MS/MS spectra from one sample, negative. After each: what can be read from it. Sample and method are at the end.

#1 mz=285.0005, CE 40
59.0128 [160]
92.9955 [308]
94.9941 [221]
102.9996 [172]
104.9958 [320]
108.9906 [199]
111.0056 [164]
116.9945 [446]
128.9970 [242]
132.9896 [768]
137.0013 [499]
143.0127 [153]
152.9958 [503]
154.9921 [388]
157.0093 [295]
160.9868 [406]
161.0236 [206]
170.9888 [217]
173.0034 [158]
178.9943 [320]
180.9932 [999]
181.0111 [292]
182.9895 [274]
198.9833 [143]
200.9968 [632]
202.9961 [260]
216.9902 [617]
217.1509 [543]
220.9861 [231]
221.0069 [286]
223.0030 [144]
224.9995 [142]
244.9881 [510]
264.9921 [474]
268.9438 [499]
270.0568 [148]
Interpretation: Losses from the precursor: HF to 264.9921. The spectrum may be mixed. Elutes at 5.5 min.

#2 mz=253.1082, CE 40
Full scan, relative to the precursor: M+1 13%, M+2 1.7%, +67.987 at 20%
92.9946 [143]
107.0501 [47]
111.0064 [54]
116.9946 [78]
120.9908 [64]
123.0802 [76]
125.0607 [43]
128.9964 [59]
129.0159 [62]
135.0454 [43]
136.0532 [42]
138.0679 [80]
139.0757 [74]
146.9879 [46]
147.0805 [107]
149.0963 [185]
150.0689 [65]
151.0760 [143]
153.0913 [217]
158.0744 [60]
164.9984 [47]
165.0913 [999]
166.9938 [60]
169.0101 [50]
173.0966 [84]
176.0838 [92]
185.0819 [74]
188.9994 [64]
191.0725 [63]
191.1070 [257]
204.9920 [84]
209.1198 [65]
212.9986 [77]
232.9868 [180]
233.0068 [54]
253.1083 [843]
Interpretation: Candidate ion formulas, none certain: C13H17O5- (score 0.89, explains 59%). Top candidate: [M-H]- of C13H18O5. Assuming C13H17O5-: fragments: 191.1070 C12H15O2-, 173.0966 C12H13O-, 165.0913 C10H13O2-, 153.0913 C9H13O2-, 151.0760 C9H11O2-, 149.0963 C10H13O-, 147.0805 C10H11O-, 139.0757 C8H11O2-, 125.0607 C7H9O2-, 123.0802 C8H11O-, 107.0501 C7H7O-. Elutes at 5.4 min.

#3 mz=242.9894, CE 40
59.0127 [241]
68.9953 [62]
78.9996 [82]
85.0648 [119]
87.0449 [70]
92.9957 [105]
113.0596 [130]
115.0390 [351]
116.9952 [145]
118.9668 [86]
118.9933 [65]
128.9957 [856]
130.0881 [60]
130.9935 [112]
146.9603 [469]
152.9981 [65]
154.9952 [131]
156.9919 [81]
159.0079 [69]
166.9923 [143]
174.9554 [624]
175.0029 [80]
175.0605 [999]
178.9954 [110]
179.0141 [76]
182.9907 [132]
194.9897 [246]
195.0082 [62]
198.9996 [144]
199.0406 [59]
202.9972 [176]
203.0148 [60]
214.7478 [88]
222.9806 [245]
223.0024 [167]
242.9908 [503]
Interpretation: Unknown. The spectrum may be mixed. Elutes at 5.5 min.

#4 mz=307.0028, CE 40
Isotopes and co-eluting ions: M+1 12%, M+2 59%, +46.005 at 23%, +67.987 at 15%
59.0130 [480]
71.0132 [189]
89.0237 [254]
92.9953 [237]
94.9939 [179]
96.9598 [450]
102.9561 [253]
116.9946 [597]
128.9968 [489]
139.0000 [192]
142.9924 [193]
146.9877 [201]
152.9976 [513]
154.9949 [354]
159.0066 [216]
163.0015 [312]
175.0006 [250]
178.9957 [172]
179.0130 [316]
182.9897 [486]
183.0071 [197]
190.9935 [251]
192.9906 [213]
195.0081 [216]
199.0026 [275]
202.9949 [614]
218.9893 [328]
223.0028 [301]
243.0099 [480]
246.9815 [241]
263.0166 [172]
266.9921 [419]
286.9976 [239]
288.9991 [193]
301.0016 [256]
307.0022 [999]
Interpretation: Possibly a dimer of the ion at 152.9976. Elutes at 5.5 min.

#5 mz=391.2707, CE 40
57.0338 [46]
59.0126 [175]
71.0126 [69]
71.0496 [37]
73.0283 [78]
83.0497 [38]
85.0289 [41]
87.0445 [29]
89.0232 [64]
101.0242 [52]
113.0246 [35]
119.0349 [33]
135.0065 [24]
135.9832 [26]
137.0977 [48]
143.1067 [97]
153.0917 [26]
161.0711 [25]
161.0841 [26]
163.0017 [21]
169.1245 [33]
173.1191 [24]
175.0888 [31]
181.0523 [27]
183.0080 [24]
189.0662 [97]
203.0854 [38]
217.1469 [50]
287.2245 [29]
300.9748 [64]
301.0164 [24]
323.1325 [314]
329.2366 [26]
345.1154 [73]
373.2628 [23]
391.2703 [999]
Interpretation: No annotation. The spectrum may be mixed. Elutes at 5.5 min.

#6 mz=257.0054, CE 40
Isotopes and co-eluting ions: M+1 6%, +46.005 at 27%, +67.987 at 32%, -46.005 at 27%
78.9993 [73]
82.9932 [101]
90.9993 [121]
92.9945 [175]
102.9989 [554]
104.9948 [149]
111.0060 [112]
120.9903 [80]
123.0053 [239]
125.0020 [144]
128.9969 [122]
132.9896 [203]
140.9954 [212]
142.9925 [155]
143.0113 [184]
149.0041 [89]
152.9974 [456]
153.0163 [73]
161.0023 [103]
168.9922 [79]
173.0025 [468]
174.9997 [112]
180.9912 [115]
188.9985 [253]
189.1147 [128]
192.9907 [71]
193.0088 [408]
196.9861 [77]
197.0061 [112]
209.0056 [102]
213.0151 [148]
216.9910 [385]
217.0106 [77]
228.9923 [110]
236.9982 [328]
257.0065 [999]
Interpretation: Losses from the precursor: HF to 236.9982, CO2 to 213.0151. Elutes at 5.5 min.

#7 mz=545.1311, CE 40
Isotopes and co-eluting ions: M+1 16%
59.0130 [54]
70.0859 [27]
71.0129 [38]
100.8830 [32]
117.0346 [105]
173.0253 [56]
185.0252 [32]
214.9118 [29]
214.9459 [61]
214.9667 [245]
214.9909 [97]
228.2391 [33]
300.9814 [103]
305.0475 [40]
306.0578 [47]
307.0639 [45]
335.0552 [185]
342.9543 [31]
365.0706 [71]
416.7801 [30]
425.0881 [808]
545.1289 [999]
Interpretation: C26H25O13-; most likely C26H26O13 as [M-H]-. No structure assigned. Elutes at 5.5 min.

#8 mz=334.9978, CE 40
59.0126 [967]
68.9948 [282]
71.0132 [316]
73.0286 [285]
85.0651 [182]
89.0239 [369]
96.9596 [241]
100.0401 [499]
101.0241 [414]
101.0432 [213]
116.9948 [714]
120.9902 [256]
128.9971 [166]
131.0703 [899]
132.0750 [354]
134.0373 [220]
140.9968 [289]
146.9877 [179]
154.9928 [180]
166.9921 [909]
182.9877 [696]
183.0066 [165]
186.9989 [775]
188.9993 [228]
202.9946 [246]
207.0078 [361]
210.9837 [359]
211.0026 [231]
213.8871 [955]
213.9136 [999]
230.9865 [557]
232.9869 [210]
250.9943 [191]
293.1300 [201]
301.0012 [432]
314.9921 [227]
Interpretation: No confident match or formula. The spectrum may be mixed. Elutes at 5.5 min.

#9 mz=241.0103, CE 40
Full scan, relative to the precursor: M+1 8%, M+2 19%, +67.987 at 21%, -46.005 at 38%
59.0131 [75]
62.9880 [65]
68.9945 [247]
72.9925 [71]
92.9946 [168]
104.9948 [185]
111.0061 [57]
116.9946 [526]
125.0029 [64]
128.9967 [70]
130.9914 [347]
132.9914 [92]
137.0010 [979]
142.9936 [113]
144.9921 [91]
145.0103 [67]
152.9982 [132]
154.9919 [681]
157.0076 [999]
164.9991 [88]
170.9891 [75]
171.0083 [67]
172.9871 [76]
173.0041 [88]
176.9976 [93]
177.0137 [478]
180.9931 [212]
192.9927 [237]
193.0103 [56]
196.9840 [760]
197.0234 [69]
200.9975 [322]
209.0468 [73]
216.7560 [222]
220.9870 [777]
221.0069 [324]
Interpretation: Unassigned. Elutes at 5.4 min.

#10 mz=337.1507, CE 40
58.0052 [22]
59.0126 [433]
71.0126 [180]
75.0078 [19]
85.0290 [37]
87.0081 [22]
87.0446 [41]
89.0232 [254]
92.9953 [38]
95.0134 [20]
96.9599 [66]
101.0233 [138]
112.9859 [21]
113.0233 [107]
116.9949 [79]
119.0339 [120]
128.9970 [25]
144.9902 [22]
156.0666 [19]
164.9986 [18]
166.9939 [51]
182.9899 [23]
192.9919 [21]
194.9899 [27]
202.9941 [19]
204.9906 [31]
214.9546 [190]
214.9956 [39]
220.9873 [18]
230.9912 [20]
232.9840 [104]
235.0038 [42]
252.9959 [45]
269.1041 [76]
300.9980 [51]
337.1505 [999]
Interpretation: Unknown. The spectrum may be mixed. Elutes at 5.5 min.

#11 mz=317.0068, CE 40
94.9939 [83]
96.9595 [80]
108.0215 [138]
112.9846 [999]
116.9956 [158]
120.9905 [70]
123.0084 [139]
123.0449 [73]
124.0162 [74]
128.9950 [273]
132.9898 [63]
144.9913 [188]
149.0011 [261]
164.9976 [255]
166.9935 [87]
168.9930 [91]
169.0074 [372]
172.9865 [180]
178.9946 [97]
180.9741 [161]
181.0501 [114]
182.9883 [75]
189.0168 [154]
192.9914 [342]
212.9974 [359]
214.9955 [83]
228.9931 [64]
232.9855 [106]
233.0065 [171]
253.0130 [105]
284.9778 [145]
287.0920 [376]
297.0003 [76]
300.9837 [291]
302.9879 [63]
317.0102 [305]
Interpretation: No confident match or formula. The spectrum may be mixed. Elutes at 5.4 min.

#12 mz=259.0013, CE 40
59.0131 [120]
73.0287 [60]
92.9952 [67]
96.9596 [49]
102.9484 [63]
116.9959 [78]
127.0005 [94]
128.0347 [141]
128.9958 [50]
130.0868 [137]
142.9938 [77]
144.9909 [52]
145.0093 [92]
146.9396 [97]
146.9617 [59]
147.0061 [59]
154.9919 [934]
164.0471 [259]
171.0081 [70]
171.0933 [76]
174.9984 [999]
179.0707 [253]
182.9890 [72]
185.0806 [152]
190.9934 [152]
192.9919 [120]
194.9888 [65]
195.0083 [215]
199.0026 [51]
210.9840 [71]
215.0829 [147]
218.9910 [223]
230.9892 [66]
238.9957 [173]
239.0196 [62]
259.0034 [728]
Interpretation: No confident match or formula. The spectrum may be mixed. Elutes at 5.4 min.

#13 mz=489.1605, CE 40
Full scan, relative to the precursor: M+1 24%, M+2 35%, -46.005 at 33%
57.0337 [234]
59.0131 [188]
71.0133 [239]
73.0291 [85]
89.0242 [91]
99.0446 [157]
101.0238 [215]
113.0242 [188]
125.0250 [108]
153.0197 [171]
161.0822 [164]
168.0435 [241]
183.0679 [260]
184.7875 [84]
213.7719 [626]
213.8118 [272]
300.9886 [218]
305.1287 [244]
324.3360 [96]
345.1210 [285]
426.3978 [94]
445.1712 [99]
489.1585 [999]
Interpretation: Best ion formula, uncertain: C21H29O13-. Elutes at 5.5 min.

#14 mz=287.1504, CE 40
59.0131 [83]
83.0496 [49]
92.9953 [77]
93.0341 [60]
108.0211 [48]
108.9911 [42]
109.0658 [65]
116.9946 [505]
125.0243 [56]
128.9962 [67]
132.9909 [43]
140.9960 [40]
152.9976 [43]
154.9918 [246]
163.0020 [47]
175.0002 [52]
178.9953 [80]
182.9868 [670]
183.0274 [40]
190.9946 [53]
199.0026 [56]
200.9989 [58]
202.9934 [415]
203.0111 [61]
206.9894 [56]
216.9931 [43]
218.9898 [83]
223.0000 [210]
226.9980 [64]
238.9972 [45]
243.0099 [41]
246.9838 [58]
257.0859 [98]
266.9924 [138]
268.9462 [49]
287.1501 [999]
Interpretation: No confident match or formula. The spectrum may be mixed. Elutes at 5.5 min.

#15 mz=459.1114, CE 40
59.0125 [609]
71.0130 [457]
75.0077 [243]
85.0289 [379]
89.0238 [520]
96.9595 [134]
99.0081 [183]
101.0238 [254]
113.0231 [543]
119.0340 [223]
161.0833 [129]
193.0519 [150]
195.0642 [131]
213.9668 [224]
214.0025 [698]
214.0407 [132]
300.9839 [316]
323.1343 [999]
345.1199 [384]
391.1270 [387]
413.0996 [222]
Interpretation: Unknown. The spectrum may be mixed. Elutes at 5.5 min.

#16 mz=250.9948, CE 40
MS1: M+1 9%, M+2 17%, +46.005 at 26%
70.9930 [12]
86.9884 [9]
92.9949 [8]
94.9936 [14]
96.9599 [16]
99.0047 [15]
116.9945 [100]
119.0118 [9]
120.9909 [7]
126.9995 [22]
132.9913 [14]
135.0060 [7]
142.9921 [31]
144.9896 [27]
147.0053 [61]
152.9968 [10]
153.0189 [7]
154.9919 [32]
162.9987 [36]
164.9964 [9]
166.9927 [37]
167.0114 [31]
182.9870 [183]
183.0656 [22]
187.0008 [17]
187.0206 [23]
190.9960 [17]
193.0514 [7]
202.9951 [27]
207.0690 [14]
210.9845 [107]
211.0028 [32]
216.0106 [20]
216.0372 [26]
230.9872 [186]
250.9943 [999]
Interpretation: Best ion formula, uncertain: C7H2F7O2-. This scan alone may not settle the call. Confidence 0.74. Elutes at 5.5 min.
Peak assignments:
250.9943 C7H2F7O2- precursor
230.9872 C7HF6O2- loss of HF
166.9927 C3HF6O- loss of C4HFO
142.9921 C4F5-
116.9945 C5F3-
92.9949 C3F3-
86.9884 C3FO2-
70.9930 C3FO-

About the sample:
Source: Triticum aestivum
Acquired on: Thermo Q Exactive HF-X Orbitrap
Preparation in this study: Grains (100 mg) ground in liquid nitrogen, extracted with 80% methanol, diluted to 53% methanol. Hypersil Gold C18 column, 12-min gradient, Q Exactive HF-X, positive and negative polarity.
Strain: Zhengmai 7698
Method: negative polarity, C18
Extract: 80% methanol
Material: grain
Sample metadata: chromatography: Reversed phase; Thermo Hypersil GOLD C18 (100 x 2.1mm, 1.9um)
Title: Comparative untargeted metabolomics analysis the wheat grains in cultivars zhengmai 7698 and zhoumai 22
